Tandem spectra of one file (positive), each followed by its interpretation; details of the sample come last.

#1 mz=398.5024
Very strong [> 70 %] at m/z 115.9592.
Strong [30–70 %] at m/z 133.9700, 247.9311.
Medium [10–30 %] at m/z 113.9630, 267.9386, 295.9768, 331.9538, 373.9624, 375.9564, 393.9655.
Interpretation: Reads as inorganic or metal-containing ion. RT 1009 s.

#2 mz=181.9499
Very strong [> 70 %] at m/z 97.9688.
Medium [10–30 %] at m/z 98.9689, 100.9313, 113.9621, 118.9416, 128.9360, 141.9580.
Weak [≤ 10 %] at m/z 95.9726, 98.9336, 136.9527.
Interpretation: Reads as inorganic or metal-containing ion. RT 757 s.

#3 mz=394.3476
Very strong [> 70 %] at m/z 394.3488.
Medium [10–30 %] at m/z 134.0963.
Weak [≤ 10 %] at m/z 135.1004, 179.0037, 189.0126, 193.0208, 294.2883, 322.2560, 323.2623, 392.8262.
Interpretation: Ion formula probably C28H44N+. This spectrum alone may not be enough to confirm it. RT 1139 s.

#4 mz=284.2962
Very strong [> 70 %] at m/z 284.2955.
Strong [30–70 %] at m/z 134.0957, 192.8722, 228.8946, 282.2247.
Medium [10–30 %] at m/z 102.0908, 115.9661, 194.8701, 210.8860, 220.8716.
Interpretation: Ion formula probably C18H38NO+. A better scan would help confirm this. Some main peaks are unassigned, so the spectrum may be mixed. RT 892 s.

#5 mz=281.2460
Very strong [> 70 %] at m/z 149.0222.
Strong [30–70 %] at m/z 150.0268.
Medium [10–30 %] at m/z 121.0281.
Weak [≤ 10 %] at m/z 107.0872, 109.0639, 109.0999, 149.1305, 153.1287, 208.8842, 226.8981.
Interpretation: Ion formula probably C18H33O2+. A better scan would help confirm this. Some main peaks are unassigned, so the spectrum may be mixed. RT 1111 s.

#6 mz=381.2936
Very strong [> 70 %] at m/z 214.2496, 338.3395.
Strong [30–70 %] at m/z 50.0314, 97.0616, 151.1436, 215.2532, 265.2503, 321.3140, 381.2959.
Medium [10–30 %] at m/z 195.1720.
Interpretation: Formula: undetermined. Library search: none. RT 1130 s.

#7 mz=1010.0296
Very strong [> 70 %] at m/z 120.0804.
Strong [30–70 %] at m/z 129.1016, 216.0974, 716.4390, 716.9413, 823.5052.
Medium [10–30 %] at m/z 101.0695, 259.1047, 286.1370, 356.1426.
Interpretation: Low-mass fragments fit 120.0804 C8H10N+, 101.0695 C4H9N2O+. Formula: undetermined. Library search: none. RT 822 s.

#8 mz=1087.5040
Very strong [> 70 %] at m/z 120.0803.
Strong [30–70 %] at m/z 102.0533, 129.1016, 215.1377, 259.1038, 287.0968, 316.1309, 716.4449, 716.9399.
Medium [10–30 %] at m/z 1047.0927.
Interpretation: Low-mass fragments fit 120.0803 C8H10N+, 102.0533 C4H8NO2+. Formula: undetermined. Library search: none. RT 1062 s.

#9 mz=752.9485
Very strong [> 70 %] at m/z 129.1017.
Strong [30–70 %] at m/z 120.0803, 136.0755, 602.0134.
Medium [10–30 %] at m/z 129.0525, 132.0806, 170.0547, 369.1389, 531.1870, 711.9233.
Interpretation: Low-mass fragments fit 132.0806 C9H10N+, 120.0803 C8H10N+. Formula: undetermined. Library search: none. RT 818 s.

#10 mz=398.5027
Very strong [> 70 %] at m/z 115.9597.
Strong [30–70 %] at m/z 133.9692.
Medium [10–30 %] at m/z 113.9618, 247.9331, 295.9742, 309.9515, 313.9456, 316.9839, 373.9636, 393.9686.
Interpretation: Reads as inorganic or metal-containing ion. RT 784 s.

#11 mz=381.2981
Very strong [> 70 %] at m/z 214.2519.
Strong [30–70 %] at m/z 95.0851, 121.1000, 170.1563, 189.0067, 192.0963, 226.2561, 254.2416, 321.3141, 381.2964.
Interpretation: Low-mass fragments fit 95.0851 C7H11+. Formula: undetermined. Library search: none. RT 890 s.

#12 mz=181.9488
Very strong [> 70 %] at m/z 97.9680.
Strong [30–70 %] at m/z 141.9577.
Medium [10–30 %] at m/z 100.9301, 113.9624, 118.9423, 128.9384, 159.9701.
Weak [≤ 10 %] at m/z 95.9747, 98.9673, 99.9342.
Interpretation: Reads as inorganic or metal-containing ion. RT 1003 s.

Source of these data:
Mass spectrometer: maXis
Run type: blank
Method: aqueous extract, maXis
Study: Human dataset
Keywords: Human, Gastrointestinal tract
MassIVE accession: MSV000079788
